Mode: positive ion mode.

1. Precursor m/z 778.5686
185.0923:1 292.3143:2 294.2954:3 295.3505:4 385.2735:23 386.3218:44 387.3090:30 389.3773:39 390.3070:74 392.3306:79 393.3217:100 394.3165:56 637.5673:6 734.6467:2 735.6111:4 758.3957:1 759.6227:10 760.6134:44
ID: Tentative composition C45H79NO7P+. The selected precursor is its M+2 isotope peak. Retention 1301 s.

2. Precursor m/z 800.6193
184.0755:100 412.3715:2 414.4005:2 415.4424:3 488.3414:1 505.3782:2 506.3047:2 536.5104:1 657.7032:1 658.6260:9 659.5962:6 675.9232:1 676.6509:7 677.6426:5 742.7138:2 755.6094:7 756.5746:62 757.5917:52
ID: Composition C45H87NO8P+; not identified further. Retention 1304 s.

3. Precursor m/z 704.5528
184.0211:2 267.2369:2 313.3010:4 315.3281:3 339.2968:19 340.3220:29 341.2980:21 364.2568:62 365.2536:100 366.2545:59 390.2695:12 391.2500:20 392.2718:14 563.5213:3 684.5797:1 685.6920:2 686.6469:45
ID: Tentative composition C39H77NO7P+. The selected precursor is its M+2 isotope peak. Retention 1313 s.

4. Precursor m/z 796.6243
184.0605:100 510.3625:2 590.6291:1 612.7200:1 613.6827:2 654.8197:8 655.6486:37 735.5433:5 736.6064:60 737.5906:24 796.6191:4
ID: Tentative composition C46H87NO7P+. Retention 1314 s.

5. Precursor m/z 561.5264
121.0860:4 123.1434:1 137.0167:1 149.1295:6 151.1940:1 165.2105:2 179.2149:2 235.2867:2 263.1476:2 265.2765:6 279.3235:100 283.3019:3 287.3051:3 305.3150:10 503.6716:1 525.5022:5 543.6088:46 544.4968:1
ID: Tentative composition C37H69O3+. A better scan would help confirm this. Some main peaks are unassigned, so the spectrum may be mixed. Retention 1314 s.

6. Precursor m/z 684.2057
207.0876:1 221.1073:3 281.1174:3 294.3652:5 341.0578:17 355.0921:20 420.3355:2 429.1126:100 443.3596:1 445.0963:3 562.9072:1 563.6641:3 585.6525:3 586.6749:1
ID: Likely siloxane background ion. A better scan would help confirm this. Retention 1318 s.

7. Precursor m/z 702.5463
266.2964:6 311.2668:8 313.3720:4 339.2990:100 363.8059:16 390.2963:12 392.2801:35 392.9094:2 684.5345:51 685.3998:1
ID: Tentative composition C39H77NO7P+. A better scan would help confirm this. Some main peaks are unassigned, so the spectrum may be mixed. Retention 1319 s.

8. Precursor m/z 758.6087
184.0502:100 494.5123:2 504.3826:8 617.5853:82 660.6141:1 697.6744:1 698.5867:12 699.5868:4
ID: C43H85NO7P+; most likely C43H84NO7P as [M+H]+. No structure assigned. Likely class: Glycerophospholipids. Retention 1322 s.
Peaks: 504.3826 = C27H55NO5P+; 698.5867 = C41H81NO5P+ loss of C2H4O2

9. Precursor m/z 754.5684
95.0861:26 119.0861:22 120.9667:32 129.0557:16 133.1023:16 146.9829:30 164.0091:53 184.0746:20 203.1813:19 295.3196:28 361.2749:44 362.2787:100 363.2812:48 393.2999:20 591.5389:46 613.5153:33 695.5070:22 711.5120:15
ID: By mass alone: 133.1023 C10H13+, 129.0557 C6H9O3+, 119.0861 C9H11+, 95.0861 C7H11+. Retention 1323 s.

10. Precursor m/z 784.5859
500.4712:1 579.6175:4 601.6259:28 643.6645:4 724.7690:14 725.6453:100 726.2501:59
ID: Tentative composition C42H84NNaO8P+. A better scan would help confirm this. Some main peaks are unassigned, so the spectrum may be mixed. Retention 1329 s.

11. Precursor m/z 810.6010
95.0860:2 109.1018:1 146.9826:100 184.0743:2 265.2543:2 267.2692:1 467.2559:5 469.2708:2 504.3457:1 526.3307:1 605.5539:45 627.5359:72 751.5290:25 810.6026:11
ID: Composition C44H86NNaO8P+; not identified further. A better scan would help confirm this. Retention 1338 s.
Peaks: 146.9826 = C2H5NaO4P+; 467.2559 = C23H41NaO6P+; 605.5539 = C39H73O4+; 751.5290 = C41H77NaO8P+ loss of C3H9N; 810.6026 = precursor

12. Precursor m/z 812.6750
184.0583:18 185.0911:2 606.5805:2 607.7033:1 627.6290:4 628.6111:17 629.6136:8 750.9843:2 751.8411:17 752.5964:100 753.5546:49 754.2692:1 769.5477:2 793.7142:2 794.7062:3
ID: Tentative composition C47H92N2O6P+. The selected precursor is its M+1 isotope peak. Retention 1343 s.

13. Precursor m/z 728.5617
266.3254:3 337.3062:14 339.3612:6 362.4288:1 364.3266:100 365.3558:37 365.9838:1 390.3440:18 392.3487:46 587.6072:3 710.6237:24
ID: Tentative composition C41H79NO7P+. A better scan would help confirm this. Retention 1343 s.

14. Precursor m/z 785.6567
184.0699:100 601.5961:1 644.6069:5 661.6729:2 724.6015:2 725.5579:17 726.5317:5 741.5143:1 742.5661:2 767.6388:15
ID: Composition C45H90N2O6P+; not identified further. Retention 1347 s.

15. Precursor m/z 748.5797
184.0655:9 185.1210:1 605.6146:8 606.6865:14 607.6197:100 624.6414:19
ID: Tentative composition C41H81NO8P+. The selected precursor is its M+2 isotope peak. Retention 1349 s.

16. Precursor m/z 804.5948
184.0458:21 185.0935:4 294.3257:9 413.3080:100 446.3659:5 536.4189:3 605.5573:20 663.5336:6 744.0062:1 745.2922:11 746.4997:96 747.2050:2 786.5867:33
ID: Tentative composition C47H83NO7P+. A better scan would help confirm this. Retention 1349 s.

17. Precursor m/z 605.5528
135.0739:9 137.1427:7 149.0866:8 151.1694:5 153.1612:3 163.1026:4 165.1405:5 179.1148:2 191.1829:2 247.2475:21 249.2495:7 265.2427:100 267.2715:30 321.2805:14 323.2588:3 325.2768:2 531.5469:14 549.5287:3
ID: Tentative composition C39H73O4+. Some main peaks are unassigned, so the spectrum may be mixed. Retention 1350 s.

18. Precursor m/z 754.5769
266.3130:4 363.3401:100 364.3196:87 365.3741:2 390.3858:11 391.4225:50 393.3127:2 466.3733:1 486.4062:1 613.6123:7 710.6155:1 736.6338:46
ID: Tentative composition C43H81NO7P+. A better scan would help confirm this. Retention 1355 s.

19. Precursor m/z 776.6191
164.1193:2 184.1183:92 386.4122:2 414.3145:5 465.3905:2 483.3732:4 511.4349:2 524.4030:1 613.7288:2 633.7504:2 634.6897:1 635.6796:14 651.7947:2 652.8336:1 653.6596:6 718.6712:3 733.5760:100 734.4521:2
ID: Tentative composition C43H87NO8P+. A better scan would help confirm this. Some main peaks are unassigned, so the spectrum may be mixed. Retention 1356 s.

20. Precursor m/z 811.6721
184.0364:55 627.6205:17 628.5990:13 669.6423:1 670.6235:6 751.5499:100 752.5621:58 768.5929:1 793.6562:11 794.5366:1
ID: Tentative composition C47H92N2O6P+. A better scan would help confirm this. Some main peaks are unassigned, so the spectrum may be mixed. Retention 1358 s.

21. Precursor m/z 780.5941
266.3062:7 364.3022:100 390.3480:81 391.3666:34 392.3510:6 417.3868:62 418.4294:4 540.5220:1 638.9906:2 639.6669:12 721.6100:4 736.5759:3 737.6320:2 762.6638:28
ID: Tentative composition C45H83NO7P+. Likely class: Glycerophospholipids. Retention 1362 s.
Peaks: 364.3022 = C26H38N+

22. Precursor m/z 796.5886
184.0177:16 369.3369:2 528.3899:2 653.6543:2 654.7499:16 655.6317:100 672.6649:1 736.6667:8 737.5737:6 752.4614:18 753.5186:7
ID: Tentative composition C45H83NO8P+. Retention 1363 s.

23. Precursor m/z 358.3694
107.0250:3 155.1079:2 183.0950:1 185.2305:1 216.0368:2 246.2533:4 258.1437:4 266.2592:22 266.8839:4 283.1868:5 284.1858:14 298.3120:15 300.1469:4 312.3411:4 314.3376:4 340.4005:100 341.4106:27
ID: Tentative composition C22H48NO2+. Some main peaks are unassigned, so the spectrum may be mixed. Retention 1365 s.

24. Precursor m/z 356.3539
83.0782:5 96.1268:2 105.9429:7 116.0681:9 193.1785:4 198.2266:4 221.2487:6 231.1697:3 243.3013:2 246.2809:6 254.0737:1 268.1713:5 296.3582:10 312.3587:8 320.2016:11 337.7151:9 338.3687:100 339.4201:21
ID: Tentative composition C22H46NO2+. Some main peaks are unassigned, so the spectrum may be mixed. Retention 1368 s.

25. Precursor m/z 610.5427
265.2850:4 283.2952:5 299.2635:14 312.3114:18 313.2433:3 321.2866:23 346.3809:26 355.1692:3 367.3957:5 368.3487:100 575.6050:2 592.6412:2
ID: Tentative composition C37H72NO5+. A better scan would help confirm this. Retention 1369 s.

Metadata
Source: Homo sapiens
Instrument: LTQ Orbitrap Velos
Time: 48 h
Strain: HEK293T
Treatment: viral protein NSP6 plasmid
Material: cells
Study: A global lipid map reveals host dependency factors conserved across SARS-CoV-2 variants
